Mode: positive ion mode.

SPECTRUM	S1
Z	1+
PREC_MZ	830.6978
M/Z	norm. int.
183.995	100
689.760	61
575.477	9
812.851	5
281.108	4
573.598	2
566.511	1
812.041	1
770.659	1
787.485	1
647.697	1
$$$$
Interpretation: Best ion formula, uncertain: C48H97NO7P+. A better scan would help confirm this. tR 4021 s.

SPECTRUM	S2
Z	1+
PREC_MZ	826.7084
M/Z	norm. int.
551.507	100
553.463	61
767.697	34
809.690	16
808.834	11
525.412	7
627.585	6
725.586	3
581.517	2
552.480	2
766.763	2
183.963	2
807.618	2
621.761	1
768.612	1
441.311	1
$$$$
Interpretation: Ion formula C49H96NO8+; adduct and structure open. A better scan would help confirm this. tR 4022 s.

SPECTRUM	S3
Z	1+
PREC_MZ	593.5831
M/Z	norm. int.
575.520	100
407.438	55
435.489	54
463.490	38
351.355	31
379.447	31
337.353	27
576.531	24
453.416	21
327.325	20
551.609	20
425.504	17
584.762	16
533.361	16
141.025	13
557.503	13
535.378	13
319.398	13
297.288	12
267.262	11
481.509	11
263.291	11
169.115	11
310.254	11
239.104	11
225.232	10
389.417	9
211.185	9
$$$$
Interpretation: Best ion formula, uncertain: C39H77O3+. A better scan would help confirm this. tR 4023 s.

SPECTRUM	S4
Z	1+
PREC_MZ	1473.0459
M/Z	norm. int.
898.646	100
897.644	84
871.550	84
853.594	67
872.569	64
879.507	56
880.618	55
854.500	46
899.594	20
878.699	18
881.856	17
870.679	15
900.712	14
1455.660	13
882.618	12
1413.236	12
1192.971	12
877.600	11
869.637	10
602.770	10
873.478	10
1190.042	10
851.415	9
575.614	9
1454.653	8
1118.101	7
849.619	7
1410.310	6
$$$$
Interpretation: Best ion formula, uncertain: C81H152NO17P2+. Much of the strong signal is not assigned to this ion. tR 4026 s.

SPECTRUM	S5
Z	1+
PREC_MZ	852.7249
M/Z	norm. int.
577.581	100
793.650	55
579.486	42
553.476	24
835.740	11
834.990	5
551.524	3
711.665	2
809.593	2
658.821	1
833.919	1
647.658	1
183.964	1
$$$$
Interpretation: Best ion formula, uncertain: C51H98NO8+. A better scan would help confirm this. tR 4027 s.

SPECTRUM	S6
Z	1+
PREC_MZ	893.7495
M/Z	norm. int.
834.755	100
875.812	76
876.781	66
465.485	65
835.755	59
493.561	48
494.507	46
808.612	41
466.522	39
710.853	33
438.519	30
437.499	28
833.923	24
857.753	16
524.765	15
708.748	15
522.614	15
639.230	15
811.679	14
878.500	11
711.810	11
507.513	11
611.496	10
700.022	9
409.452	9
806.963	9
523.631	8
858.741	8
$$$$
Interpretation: Best ion formula, uncertain: C53H101N2O8+. This ion alone may not settle the call. tR 4031 s.

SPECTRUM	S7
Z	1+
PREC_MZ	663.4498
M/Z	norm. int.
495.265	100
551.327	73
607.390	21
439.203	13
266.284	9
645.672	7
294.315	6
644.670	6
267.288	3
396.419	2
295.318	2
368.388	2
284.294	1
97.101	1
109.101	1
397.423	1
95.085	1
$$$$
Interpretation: Likely Tris(2,4-di-tert-butylphenyl)phosphate, CC(C)(C)c1ccc(OP(=O)(Oc2ccc(C(C)(C)C)cc2C(C)(C)C)Oc2ccc(C(C)(C)C)cc2C(C)(C)C)c(C(C)(C)C)c1 or a close isomer (C42H63O4P, [M+H]+). Class: Organic phosphoric acids and derivatives. (p = 0.74). tR 4035 s.
Peak assignments: 439.203: C26H32O4P+; 495.265: C30H40O4P+ (C12H24 lost); 551.327: C34H48O4P+ (C8H16 lost); 607.390: C38H56O4P+ (C4H8 lost)
Ranked candidates for C42H63O4P [M+H]+: 39% Tris(2,4-di-tert-butylphenyl)phosphate, CC(C)(C)c1ccc(OP(=O)(Oc2ccc(C(C)(C)C)cc2C(C)(C)C)Oc2ccc(C(C)(C)C)cc2C(C)(C)C)c(C(C)(C)C)c1; 4% tris(3,5-ditert-butylphenyl) phosphate, CC(C)(C)c1cc(OP(=O)(Oc2cc(C(C)(C)C)cc(C(C)(C)C)c2)Oc2cc(C(C)(C)C)cc(C(C)(C)C)c2)cc(C(C)(C)C)c1; 57% something else

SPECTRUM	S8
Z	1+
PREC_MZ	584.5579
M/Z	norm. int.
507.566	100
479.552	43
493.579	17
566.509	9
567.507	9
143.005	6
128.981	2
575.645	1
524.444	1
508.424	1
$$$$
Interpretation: Best ion formula, uncertain: C36H74NO4+. Much of the strong signal is not assigned to this ion. tR 4042 s.

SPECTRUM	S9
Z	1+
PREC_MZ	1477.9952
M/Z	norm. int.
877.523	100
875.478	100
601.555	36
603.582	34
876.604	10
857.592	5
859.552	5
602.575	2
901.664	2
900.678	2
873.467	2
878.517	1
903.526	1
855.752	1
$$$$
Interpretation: Best ion formula, uncertain: C81H148NaO17P2+. A better scan would help confirm this. Much of the strong signal is not assigned to this ion. tR 4045 s.

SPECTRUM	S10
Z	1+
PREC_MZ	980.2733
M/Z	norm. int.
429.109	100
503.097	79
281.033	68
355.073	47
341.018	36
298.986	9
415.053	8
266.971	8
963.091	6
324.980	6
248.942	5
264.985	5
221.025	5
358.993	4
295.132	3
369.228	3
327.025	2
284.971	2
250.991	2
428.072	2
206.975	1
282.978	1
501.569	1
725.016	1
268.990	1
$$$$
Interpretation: Likely siloxane background ion. A better scan would help confirm this. (p = 0.93). tR 4050 s.

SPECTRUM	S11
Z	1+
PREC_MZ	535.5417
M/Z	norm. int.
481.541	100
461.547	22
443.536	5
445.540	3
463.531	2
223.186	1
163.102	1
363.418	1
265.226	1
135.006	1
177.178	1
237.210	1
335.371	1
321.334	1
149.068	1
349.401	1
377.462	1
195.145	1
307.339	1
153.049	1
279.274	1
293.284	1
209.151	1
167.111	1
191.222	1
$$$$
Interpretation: Likely inorganic or metal-containing ion. A better scan would help confirm this. (p = 0.78). tR 4052 s.

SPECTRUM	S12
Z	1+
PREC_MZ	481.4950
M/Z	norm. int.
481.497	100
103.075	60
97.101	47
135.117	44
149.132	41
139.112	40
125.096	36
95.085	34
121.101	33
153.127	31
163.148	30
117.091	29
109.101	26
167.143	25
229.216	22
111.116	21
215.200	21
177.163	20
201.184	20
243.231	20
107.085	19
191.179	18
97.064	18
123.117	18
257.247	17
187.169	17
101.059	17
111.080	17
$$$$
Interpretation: Best ion formula, uncertain: C32H65O2+. Class: Fatty Acyls. (p = 0.81). tR 4052 s.
Peak assignments: 95.085: C7H11+; 97.064: C6H9O+; 97.101: C7H13+; 101.059: C5H9O2+; 103.075: C5H11O2+; 107.085: C8H11+; 109.101: C8H13+; 111.080: C7H11O+; 111.116: C8H15+; 117.091: C6H13O2+; 121.101: C9H13+; 123.117: C9H15+; 125.096: C8H13O+; 135.117: C10H15+; 139.112: C9H15O+; 149.132: C11H17+; 153.127: C10H17O+; 163.148: C12H19+; 167.143: C11H19O+; 177.163: C13H21+; 187.169: C11H23O2+; 191.179: C14H23+; 201.184: C12H25O2+; 215.200: C13H27O2+; 229.216: C14H29O2+; 243.231: C15H31O2+; 257.247: C16H33O2+; 481.497: C32H65O2+ precursor

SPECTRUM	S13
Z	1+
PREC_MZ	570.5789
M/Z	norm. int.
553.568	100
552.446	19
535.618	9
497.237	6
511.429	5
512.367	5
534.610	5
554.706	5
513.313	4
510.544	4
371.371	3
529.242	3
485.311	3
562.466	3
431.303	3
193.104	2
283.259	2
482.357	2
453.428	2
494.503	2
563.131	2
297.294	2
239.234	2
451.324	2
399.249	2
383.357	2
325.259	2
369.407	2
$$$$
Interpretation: Best ion formula, uncertain: C36H76NO3+. A better scan would help confirm this. Much of the strong signal is not assigned to this ion. tR 4054 s.

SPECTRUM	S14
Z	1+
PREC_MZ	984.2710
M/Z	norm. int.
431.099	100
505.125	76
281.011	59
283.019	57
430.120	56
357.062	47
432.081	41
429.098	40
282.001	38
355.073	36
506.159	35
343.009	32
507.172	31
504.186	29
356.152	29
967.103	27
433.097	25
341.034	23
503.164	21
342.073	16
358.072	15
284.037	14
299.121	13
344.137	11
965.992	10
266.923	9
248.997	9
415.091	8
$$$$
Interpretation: Likely siloxane background ion. A better scan would help confirm this. (p = 0.93). tR 4054 s.

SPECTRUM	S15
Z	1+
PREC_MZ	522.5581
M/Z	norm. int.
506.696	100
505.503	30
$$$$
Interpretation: Best ion formula, uncertain: C35H72NO+. A better scan would help confirm this. tR 4059 s.

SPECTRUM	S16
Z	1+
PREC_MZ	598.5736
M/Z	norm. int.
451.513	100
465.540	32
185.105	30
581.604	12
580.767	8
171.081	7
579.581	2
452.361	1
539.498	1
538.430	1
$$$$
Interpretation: Best ion formula, uncertain: C37H76NO4+. A better scan would help confirm this. tR 4062 s.

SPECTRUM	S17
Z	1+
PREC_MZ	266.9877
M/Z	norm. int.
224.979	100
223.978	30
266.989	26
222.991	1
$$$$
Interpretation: Likely inorganic or metal-containing ion. (p = 0.80). tR 4065 s.

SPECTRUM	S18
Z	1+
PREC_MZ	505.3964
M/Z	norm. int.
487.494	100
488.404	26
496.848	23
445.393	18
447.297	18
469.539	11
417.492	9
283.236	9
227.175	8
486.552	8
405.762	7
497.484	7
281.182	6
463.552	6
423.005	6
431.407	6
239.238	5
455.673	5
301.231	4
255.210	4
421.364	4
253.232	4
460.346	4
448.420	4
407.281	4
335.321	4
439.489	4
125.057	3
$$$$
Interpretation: Best ion formula, uncertain: C30H53N2O4+. A better scan would help confirm this. tR 4068 s.

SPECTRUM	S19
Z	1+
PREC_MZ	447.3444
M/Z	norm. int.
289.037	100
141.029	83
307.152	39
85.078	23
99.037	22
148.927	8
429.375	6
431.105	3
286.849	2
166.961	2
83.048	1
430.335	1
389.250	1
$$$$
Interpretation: Best ion formula, uncertain: C28H47O4+. A better scan would help confirm this. Much of the strong signal is not assigned to this ion. tR 4071 s.

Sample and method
Species: Homo sapiens
MS platform: LTQ Orbitrap Velos
Run details: time: 7 hours; method: lipidomics, positive mode; material: Calu-3 2B4 cells; treatment: MERS-CoV expressing RFP infection
Dataset: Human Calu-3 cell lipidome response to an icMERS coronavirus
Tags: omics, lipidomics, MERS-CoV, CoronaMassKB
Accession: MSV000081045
